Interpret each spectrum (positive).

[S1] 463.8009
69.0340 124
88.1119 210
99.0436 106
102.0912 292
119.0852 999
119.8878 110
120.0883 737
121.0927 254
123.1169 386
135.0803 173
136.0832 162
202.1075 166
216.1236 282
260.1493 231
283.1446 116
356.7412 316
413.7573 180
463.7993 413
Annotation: Small ions: 135.0803 C9H11O+, 123.1169 C9H15+, 119.0852 C9H11+, 102.0912 C5H12NO+, 99.0436 C5H7O2+, 88.1119 C5H14N+. The spectrum may be mixed. Eluted at 1.2 min. Energy setting: 30.

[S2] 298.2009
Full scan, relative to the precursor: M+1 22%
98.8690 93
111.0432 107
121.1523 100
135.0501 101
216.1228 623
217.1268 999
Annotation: Best ion formula, uncertain: C16H28NO4+. Another ion of the same compound would help confirm this. Much of the strong signal is not assigned to this ion. Eluted at 1.2 min. Energy setting: 30.

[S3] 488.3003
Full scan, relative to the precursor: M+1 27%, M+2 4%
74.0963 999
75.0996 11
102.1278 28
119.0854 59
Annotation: Best ion formula, uncertain: C28H42NO6+. A better scan would help confirm this. (p = 0.79). Eluted at 1.3 min. Energy setting: 30.
Peak assignments: 119.0854 = C9H11+; 74.0963 = C4H12N+

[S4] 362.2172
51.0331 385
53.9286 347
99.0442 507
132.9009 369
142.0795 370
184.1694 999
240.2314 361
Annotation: Best ion formula, uncertain: C17H32NO7+. A better scan would help confirm this. (p = 0.84). Eluted at 1.2 min. Energy setting: 30.
Peak assignments: 240.2314 = C15H30NO+; 184.1694 = C11H22NO+; 99.0442 = C5H7O2+

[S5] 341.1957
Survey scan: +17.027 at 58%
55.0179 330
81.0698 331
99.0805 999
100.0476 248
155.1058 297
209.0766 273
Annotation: Best ion formula, uncertain: C18H29O6+. (p = 0.81). Eluted at 1.2 min. Energy setting: 30.
Chance of each structure for C18H28O6 [M+H]+: C=CC(=O)OCC1(CC)COC(C(C)(CC)COC(=O)C=C)OC1, p=42%; C=CC(=O)OCCC1(CC)COC(C(C)(C)COC(=O)C=C)OC1, p=4%; other, p=54%
Peak assignments: 155.1058 = C9H15O2+; 99.0805 = C6H11O+; 81.0698 = C6H9+; 55.0179 = C3H3O+

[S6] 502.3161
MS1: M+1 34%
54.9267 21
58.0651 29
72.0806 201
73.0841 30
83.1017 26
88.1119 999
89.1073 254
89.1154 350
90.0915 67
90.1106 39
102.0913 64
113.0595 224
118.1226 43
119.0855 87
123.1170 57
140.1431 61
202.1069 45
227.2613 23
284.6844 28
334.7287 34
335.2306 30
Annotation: Small ions: 140.1431 C9H18N+, 123.1170 C9H15+, 119.0855 C9H11+, 113.0595 C6H9O2+, 102.0913 C5H12NO+, 90.0915 C4H12NO+, 89.1073 C4H13N2+, 88.1119 C5H14N+, 72.0806 C4H10N+. Eluted at 1.2 min. Energy setting: 30.

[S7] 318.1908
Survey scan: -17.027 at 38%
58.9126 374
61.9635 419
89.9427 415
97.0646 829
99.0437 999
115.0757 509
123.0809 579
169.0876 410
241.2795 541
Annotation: Best ion formula, uncertain: C15H28NO6+. A better scan would help confirm this. (p = 0.83). Eluted at 1.2 min. Energy setting: 30.
Peak assignments: 169.0876 = C12H11N+•; 123.0809 = C8H11O+; 115.0757 = C6H11O2+; 99.0437 = C5H7O2+; 97.0646 = C6H9O+

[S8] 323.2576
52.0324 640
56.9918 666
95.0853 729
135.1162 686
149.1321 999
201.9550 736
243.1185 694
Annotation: Best ion formula, uncertain: C20H35O3+. Much of the strong signal is not assigned to this ion. Eluted at 1.2 min. Energy setting: 30.

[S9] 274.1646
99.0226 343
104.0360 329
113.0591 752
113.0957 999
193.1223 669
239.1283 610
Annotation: C13H24NO5+; most likely C13H20O5 as [M+NH4]+. No structure assigned. A better scan would help confirm this. (p = 0.91). Eluted at 1.2 min. Energy setting: 30.
Peak assignments: 239.1283 = C13H19O4+; 193.1223 = C12H17O2+; 113.0957 = C7H13O+; 113.0591 = C6H9O2+

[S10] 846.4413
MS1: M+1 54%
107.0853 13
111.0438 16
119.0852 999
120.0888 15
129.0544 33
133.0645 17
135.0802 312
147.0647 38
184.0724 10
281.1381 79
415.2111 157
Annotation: Best ion formula, uncertain: C48H64NO12+. Another ion of the same compound would help confirm this. (p = 0.70). Eluted at 1.3 min. Energy setting: 30.
Peak assignments: 415.2111 = C24H31O6+; 281.1381 = C15H21O5+; 135.0802 = C9H11O+; 119.0852 = C9H11+

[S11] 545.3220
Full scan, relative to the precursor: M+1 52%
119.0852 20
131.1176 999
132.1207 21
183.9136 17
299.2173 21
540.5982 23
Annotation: Small ions: 131.1176 C6H15N2O+. Ranked ion formulas (unconfirmed): C30H45N2O7+ (score 0.19, explains 67%). Eluted at 1.2 min. Energy setting: 30.

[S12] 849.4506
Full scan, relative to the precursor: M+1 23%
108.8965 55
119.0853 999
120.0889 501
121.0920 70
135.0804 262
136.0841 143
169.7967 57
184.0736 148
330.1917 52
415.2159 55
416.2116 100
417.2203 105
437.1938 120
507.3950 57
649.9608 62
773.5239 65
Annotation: Small ions: 135.0804 C9H11O+, 119.0853 C9H11+. Eluted at 1.3 min. Energy setting: 30.

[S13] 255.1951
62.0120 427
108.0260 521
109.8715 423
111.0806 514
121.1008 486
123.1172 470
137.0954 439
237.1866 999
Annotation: Best ion formula, uncertain: C15H27O3+. Eluted at 1.2 min. Energy setting: 30.

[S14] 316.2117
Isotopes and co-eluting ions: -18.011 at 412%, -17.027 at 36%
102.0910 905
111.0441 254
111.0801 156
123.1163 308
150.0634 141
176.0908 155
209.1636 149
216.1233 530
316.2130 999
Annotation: Tentatively COC(=O)CCC(=O)OCCN1C(C)(C)CC(O)CC1(C)C (C16H29NO5, [M+H]+). (p = 0.63). Eluted at 1.2 min. Energy setting: 30.
Chance of each structure for C16H29NO5 [M+H]+: COC(=O)CCC(=O)OCCN1C(C)(C)CC(O)CC1(C)C, p=63%; other, p=37%
Peak assignments: 316.2130 = precursor; 216.1233 = C10H18NO4+; 176.0908 = C7H14NO4+; 123.1163 = C9H15+; 111.0801 = C7H11O+; 111.0441 = C6H7O2+; 102.0910 = C5H12NO+

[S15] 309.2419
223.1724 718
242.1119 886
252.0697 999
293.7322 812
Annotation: Ion formula C19H33O3+; adduct and structure open. A better scan would help confirm this. Much of the strong signal is not assigned to this ion. Eluted at 1.2 min. Energy setting: 30.

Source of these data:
Mass spectrometer: Thermo Orbitrap ID-X Tribrid
Run type: pooled QC
Method: positive mode lipidomics, C18
Run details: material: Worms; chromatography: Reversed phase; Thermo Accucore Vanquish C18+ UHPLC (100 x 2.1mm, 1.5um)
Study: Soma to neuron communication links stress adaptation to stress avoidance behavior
